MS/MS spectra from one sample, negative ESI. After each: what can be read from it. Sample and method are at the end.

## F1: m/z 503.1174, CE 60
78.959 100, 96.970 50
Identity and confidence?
Formula candidates: C17H28O15P-, score 0.63. Top candidate: [M-H]- of C17H29O15P. Under C17H28O15P-: fragments: 96.970 H2O4P-, 78.959 O3P-. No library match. RT 2.8 min.

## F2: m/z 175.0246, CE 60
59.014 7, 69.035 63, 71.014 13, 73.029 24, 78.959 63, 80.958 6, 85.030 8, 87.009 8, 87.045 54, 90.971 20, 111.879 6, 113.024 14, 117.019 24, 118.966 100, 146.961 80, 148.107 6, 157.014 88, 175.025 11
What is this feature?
Neutral losses: H2O to 157.014. Main product ions: 157.014 C6H5O5-, 117.019 C4H5O4-, 87.045 C4H7O2-, 69.035 C4H5O-. Composition C6H7O6-; not identified further. Likely class: Carboxylic acids and derivatives. (p = 1.00) The spectrum may be mixed. RT 1.0 min.

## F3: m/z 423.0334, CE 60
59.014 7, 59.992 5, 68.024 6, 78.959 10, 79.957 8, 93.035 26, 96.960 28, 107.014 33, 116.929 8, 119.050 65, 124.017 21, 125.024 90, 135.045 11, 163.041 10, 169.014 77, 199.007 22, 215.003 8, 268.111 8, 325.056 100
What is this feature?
Neutral losses: H3PO4 to 325.056. Ion C14H16O13P-, likely [M-H]- of C14H17O13P; structure open. This scan alone may not settle the call. (p = 0.90). RT 2.9 min.

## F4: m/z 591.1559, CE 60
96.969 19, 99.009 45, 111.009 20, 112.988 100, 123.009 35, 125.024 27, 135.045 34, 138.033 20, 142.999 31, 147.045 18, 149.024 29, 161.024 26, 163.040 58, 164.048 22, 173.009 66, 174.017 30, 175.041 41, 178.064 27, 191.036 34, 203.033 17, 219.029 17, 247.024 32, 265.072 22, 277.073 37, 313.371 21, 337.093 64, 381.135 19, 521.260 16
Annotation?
Main product ions: 337.093 C16H17O8-, 173.009 C6H5O6-, 112.988 C4HO4-. Ion formula probably C24H31O17-. (p = 0.78). RT 2.9 min.

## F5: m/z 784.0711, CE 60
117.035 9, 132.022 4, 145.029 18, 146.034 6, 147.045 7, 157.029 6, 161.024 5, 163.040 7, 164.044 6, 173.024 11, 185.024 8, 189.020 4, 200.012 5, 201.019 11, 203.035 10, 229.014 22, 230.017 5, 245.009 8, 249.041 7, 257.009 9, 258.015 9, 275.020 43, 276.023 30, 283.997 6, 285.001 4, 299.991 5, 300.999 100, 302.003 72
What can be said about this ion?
[M-H]- of C34H24O22; a weak lead is O=C1OC2C(O)OC3COC(=O)c4cc(O)c(O)c(O)c4-c4c(cc(O)c(O)c4O)C(=O)OC3C2OC(=O)c2cc(O)c(O)c(O)c2-c2cc1c(O)c(O)c2O or something close to it. Likely class: Tannins. What was isolated is the M+1 isotope of that ion. (p = 0.52). RT 3.1 min.

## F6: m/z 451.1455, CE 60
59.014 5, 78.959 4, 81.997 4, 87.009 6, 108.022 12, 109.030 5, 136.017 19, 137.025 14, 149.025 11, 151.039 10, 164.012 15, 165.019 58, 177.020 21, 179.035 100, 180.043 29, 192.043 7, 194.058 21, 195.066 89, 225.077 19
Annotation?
Peaks explained: 195.066 C10H11O4-, 179.035 C9H7O4-, 165.019 C8H5O4-. [M+HCOO]- of C17H26O11; a weak lead is COc1cc(C(O)C(CO)OC2OC(CO)C(O)C(O)C2O)cc(OC)c1O or something close to it. (p = 0.52). RT 2.0 min.
Possible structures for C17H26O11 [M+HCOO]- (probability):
- COc1cc(C(O)C(O)CO)cc(OC)c1OC1OC(CO)C(O)C(O)C1O 0.24
- COc1cc(C(O)C(O)COC2OC(CO)C(O)C(O)C2O)cc(OC)c1O 0.10
- COc1cc(C(O)C(CO)OC2OC(CO)C(O)C(O)C2O)cc(OC)c1O 0.10
- COc1cc(C(OC2OC(CO)C(O)C(O)C2O)C(O)CO)cc(OC)c1O 0.04
- none of these 0.52

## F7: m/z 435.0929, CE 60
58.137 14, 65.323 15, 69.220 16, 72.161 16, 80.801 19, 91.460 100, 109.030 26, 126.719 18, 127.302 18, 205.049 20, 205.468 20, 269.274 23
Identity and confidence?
Composition C20H19O11-; not identified further. This scan alone may not settle the call. Some main peaks are unassigned, so the spectrum may be mixed. RT 3.2 min.

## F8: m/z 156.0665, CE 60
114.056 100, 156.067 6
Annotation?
Neutral losses: C2H2O to 114.056. Ion C7H10NO3-, likely [M-H]- of C7H11NO3; structure open. This scan alone may not settle the call. (p = 0.91). RT 2.9 min.
Possible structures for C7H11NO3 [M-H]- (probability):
- N-acetylproline, CC(=O)N1CCCC1C(=O)O 0.43
- none of these 0.57

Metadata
Acquired on: Thermo Q Exactive Orbitrap
Run type: pooled QC
Method: negative mode
Sample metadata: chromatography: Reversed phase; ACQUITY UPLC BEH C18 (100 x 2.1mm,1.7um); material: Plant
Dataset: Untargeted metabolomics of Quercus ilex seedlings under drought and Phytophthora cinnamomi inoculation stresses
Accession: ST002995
